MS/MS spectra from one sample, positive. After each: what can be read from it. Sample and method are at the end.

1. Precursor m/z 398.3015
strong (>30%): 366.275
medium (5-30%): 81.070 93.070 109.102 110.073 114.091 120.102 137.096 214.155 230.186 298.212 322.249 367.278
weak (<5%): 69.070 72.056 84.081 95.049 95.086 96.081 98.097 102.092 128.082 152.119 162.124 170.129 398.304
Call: Fragments with one fitting formula: 120.102 C5H14NO2+, 109.102 C8H13+, 93.070 C7H9+, 81.070 C6H9+. RT = 193 s

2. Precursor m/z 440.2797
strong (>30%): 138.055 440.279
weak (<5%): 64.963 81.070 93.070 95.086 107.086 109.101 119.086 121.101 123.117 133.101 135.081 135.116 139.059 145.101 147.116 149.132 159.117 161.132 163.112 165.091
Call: No annotation. RT = 212 s

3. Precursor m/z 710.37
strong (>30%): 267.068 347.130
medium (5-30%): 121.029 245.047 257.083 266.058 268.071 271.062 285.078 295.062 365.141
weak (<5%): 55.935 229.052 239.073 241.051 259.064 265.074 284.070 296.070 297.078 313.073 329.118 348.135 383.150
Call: Unassigned. RT = 200 s

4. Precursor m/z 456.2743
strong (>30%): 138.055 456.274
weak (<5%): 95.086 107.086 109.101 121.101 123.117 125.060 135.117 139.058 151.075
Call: Unknown. RT = 197 s

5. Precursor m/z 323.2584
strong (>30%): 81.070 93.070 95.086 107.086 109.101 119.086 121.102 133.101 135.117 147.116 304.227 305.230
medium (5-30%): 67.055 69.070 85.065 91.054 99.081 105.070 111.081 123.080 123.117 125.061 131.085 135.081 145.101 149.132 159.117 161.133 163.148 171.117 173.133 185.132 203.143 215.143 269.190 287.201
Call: Fragments with one fitting formula: 163.148 C12H19+, 125.061 C7H9O2+, 119.086 C9H11+, 109.101 C8H13+, 107.086 C8H11+, 105.070 C8H9+, 95.086 C7H11+, 93.070 C7H9+, 91.054 C7H7+, 81.070 C6H9+, 69.070 C5H9+, 67.055 C5H7+. RT = 194 s

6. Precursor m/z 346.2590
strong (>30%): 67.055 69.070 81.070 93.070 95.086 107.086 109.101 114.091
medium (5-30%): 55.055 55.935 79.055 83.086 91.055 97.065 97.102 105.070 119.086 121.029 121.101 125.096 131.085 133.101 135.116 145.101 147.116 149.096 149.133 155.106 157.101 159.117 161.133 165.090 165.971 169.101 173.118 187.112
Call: Fragments with one fitting formula: 157.101 C12H13+, 119.086 C9H11+, 109.101 C8H13+, 107.086 C8H11+, 105.070 C8H9+, 97.102 C7H13+, 95.086 C7H11+, 93.070 C7H9+, 91.055 C7H7+, 83.086 C6H11+, 81.070 C6H9+, 79.055 C6H7+, 69.070 C5H9+, 67.055 C5H7+, 55.055 C4H7+. RT = 201 s

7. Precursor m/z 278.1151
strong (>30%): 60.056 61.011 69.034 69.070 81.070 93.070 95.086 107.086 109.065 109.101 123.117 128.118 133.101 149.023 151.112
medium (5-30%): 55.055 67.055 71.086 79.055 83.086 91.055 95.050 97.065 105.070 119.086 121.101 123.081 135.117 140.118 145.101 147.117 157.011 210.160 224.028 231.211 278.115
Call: Fragments with one fitting formula: 119.086 C9H11+, 109.101 C8H13+, 107.086 C8H11+, 105.070 C8H9+, 95.086 C7H11+, 93.070 C7H9+, 91.055 C7H7+, 83.086 C6H11+, 81.070 C6H9+, 79.055 C6H7+, 71.086 C5H11+, 69.070 C5H9+, 69.034 C4H5O+, 67.055 C5H7+, 55.055 C4H7+. RT = 189 s

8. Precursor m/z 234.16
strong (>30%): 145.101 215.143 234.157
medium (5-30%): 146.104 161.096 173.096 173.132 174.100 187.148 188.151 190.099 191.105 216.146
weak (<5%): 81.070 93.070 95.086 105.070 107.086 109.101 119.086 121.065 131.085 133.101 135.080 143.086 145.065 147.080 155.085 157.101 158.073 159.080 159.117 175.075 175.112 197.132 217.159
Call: Fragments with one fitting formula: 143.086 C11H11+, 131.085 C10H11+, 119.086 C9H11+, 107.086 C8H11+, 105.070 C8H9+, 95.086 C7H11+. RT = 211 s

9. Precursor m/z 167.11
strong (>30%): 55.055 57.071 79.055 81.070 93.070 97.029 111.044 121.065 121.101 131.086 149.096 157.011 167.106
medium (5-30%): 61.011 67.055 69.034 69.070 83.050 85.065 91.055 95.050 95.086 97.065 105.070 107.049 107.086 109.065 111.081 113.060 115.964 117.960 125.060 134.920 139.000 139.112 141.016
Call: Not annotated. RT = 218 s

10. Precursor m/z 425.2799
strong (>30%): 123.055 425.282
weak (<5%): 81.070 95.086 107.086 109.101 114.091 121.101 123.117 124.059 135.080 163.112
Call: Unassigned. RT = 190 s

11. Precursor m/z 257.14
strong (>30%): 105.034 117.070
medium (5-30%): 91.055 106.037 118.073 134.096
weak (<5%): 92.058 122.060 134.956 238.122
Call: Fragments with one fitting formula: 134.096 C9H12N+, 91.055 C7H7+. RT = 189 s

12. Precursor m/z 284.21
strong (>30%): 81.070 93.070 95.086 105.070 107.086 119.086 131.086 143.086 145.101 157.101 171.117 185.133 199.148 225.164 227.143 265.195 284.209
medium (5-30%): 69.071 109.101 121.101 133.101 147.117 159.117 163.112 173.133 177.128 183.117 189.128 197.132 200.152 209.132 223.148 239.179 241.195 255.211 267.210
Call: Fragments with one fitting formula: 173.133 C13H17+, 131.086 C10H11+, 119.086 C9H11+, 109.101 C8H13+, 107.086 C8H11+, 105.070 C8H9+, 95.086 C7H11+, 93.070 C7H9+, 81.070 C6H9+, 69.071 C5H9+. RT = 187 s

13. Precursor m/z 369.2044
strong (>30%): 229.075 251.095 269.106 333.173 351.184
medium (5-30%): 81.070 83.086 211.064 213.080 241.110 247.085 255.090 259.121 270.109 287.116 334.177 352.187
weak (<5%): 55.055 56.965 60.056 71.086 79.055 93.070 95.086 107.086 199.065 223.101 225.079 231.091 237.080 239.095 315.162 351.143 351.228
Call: Fragments with one fitting formula: 83.086 C6H11+, 81.070 C6H9+. RT = 214 s

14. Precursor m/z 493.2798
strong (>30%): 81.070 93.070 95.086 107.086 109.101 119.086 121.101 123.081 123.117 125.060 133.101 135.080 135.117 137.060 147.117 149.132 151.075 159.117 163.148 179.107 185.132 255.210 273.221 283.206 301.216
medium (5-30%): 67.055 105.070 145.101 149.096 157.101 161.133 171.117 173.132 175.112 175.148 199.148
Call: Fragments with one fitting formula: 171.117 C13H15+, 163.148 C12H19+, 157.101 C12H13+, 119.086 C9H11+, 109.101 C8H13+, 107.086 C8H11+, 105.070 C8H9+, 95.086 C7H11+, 93.070 C7H9+, 81.070 C6H9+, 67.055 C5H7+. RT = 212 s

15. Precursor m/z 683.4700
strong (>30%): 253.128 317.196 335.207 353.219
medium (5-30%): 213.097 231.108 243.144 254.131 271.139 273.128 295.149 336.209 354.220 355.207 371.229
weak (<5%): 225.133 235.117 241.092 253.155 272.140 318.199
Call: Not annotated. RT = 215 s

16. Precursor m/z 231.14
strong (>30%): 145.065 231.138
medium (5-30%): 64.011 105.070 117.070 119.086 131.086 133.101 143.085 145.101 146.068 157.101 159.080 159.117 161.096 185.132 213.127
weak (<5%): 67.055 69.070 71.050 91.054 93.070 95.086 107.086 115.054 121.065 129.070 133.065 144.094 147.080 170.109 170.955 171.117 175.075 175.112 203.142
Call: Fragments with one fitting formula: 119.086 C9H11+, 117.070 C9H9+, 105.070 C8H9+. RT = 197 s

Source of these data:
Sample origin: Euphorbiaceae
MS platform: Q-Exactive Plus
Preparation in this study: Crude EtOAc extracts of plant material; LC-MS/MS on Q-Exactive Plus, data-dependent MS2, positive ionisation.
Extract: ethyl acetate
Method: Q-Exactive Plus, ddMS2, positive mode
Setting: New Caledonia
Material: plant crude extract
Project: New Caledonian Euphorbiaceae part2
